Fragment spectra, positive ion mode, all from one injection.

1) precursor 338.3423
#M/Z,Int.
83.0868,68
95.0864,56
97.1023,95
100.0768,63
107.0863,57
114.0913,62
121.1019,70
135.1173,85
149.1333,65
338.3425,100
Low-mass fragments fit 135.1173 C10H15+, 121.1019 C9H13+, 107.0863 C8H11+, 95.0864 C7H11+. No confident formula. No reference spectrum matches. Retention 9.8 min.

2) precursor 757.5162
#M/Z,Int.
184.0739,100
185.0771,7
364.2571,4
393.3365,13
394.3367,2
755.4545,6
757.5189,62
Formula candidates: C47H69N2O6+, score 0.09. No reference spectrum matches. Retention 9.9 min.

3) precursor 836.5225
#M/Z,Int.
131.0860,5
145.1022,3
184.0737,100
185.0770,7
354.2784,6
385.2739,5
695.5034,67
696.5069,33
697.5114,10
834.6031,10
Tentative composition C49H75NO8P+. Retention 10.0 min.
Fragment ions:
  131.0860 C10H11+
  354.2784 C17H41NO4P+

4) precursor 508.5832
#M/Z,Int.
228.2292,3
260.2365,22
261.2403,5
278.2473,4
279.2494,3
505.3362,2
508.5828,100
Tentative composition C35H74N+. A better scan would help confirm this. Retention 10.2 min.

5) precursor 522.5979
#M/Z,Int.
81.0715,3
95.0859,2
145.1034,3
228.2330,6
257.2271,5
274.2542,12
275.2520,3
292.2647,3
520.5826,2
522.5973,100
Tentative composition C36H76N+. Retention 10.4 min.

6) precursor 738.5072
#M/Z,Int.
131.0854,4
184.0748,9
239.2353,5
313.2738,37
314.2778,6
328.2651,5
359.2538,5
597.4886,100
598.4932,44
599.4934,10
Composition C41H73NO8P+; not identified further. Retention 10.5 min.

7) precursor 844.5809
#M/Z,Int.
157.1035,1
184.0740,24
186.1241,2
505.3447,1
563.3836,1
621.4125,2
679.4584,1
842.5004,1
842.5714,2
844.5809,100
Tentative composition C47H84NNaO8P+. Another ion of the same compound would help confirm this. Retention 10.5 min.

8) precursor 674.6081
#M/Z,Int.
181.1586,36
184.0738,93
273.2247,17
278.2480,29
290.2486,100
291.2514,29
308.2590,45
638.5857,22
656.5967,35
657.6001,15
No confident formula. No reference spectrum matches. Retention 10.6 min.

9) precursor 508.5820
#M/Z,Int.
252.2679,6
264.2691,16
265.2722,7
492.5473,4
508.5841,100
Tentative composition C35H74N+. Retention 10.7 min.

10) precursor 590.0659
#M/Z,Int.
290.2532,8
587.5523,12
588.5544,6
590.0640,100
Likely inorganic or metal-containing ion. A better scan would help confirm this. Retention 10.7 min.

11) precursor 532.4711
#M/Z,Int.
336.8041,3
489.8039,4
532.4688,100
Composition C32H63NNaO3+; not identified further. Another ion of the same compound would help confirm this. Retention 10.8 min.

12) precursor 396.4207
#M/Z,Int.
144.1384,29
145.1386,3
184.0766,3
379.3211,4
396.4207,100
Tentative composition C26H54NO+. Retention 10.9 min.
Fragment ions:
  144.1384 C8H18NO+
  396.4207 C26H54NO+ precursor
Possible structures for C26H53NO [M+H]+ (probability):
  N-octadecyloctanamide, CCCCCCCCCCCCCCCCCCNC(=O)CCCCCCC, p=0.33
  2,3-dimethyl-N-octadecylhexanamide, CCCCCCCCCCCCCCCCCCNC(=O)C(C)C(C)CCC, p=0.03
  none of these, p=0.64

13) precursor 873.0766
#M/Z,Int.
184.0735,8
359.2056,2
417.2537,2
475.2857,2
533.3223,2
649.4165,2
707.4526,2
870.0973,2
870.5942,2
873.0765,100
No confident formula. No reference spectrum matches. Retention 10.9 min.

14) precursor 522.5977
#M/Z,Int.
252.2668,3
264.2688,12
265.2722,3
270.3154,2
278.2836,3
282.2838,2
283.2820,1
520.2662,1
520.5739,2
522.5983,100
Composition C36H76N+; not identified further. A better scan would help confirm this. Retention 11.0 min.

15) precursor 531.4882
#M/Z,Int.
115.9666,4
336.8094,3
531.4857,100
Tentative composition C32H64N2NaO2+. Another ion of the same compound would help confirm this. Retention 11.2 min.

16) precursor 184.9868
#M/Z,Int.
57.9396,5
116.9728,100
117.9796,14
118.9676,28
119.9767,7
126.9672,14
Likely inorganic or metal-containing ion. Retention 11.2 min.

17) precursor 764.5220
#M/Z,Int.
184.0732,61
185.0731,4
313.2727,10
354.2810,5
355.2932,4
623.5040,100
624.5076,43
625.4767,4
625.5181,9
Composition C43H75NO8P+; not identified further. Retention 11.2 min.
Fragment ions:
  354.2810 C24H36NO+
  625.4767 C40H66O3P+

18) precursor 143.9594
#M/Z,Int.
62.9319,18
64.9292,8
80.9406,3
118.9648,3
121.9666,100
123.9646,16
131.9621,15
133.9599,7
Likely inorganic or metal-containing ion. Retention 11.6 min.

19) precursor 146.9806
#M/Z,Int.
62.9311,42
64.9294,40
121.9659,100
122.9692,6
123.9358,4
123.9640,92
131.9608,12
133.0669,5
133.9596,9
Likely inorganic or metal-containing ion. Retention 11.8 min.

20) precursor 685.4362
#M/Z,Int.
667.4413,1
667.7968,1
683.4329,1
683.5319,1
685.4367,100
Composition C42H63NaO4P+; not identified further. Another ion of the same compound would help confirm this. Retention 11.8 min.

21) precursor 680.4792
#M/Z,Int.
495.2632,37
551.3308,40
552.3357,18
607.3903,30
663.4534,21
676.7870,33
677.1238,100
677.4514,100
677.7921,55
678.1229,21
Tentative composition C42H67NO4P+. A better scan would help confirm this. Retention 11.9 min.

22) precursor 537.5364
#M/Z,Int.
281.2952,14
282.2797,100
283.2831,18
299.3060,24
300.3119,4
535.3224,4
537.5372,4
Tentatively N-[2-(hexadecanoylamino)ethyl]hexadecanamide, CCCCCCCCCCCCCCCC(=O)NCCNC(=O)CCCCCCCCCCCCCCC or a related isomer (C34H68N2O2, [M+H]+). Retention 12.0 min.
Fragment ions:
  281.2952 C18H37N2+
  282.2797 C18H36NO+
  299.3060 C18H39N2O+
  537.5372 C34H69N2O2+ precursor
Possible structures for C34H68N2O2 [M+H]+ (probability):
  N-[2-(hexadecanoylamino)ethyl]hexadecanamide, CCCCCCCCCCCCCCCC(=O)NCCNC(=O)CCCCCCCCCCCCCCC, p=0.68
  none of these, p=0.32

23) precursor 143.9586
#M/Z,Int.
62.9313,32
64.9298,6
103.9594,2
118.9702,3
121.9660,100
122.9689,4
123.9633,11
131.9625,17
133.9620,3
Likely inorganic or metal-containing ion. Retention 12.2 min.

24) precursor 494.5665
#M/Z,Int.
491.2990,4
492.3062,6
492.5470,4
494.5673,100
Tentative composition C34H72N+. Retention 12.2 min.

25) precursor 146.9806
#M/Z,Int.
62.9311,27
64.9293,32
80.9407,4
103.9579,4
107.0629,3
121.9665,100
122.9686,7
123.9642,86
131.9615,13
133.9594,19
Likely inorganic or metal-containing ion. Retention 12.3 min.

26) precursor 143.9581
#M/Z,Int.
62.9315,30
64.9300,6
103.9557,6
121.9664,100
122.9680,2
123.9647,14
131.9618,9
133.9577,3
Likely inorganic or metal-containing ion. Retention 12.6 min.

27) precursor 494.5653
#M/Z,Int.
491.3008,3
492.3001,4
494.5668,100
Tentative composition C34H72N+. A better scan would help confirm this. Retention 12.8 min.

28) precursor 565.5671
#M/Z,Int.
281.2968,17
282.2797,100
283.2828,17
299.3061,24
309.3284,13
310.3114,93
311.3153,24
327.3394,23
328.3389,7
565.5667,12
Tentatively N-[2-(hexadecanoylamino)ethyl]octadecanamide, CCCCCCCCCCCCCCCCCC(=O)NCCNC(=O)CCCCCCCCCCCCCCC or a related isomer (C36H72N2O2, [M+H]+). Class: Fatty Acyls. Retention 13.1 min.
Fragment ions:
  281.2968 C18H37N2+
  282.2797 C18H36NO+
  299.3061 C18H39N2O+
  309.3284 C20H41N2+
  310.3114 C20H40NO+
  327.3394 C20H43N2O+
  565.5667 C36H73N2O2+ precursor
Possible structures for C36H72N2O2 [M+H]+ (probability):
  N-[2-(hexadecanoylamino)ethyl]octadecanamide, CCCCCCCCCCCCCCCCCC(=O)NCCNC(=O)CCCCCCCCCCCCCCC, p=0.56
  none of these, p=0.44

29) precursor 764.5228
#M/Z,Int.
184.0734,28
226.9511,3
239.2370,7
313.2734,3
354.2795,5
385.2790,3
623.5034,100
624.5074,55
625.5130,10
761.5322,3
Composition C43H75NO8P+; not identified further. Retention 13.1 min.

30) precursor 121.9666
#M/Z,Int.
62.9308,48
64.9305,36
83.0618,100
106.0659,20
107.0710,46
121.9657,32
Likely inorganic or metal-containing ion. Retention 13.2 min.

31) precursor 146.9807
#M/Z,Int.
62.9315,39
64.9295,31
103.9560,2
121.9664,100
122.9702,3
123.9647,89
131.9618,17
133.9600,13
Likely inorganic or metal-containing ion. Retention 13.2 min.

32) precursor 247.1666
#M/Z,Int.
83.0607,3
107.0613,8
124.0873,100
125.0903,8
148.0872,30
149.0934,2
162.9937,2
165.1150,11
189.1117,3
Tentative composition C12H19N6+. Retention 13.2 min.
Fragment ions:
  107.0613 C6H7N2+
  124.0873 C6H10N3+
  148.0872 C8H10N3+ (C4H9N3 lost)
  165.1150 C8H13N4+ (C4H6N2 lost)

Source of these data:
Source given for the study: food metagenome
Instrument: maXis
Study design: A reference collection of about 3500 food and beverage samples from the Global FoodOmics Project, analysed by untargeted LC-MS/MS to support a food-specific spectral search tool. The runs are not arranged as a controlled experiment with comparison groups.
Material: food and beverage
Method: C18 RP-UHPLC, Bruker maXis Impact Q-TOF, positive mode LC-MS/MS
Extract: ethanol
Title: Global Foodomics dataset 3500
Keywords: food
MassIVE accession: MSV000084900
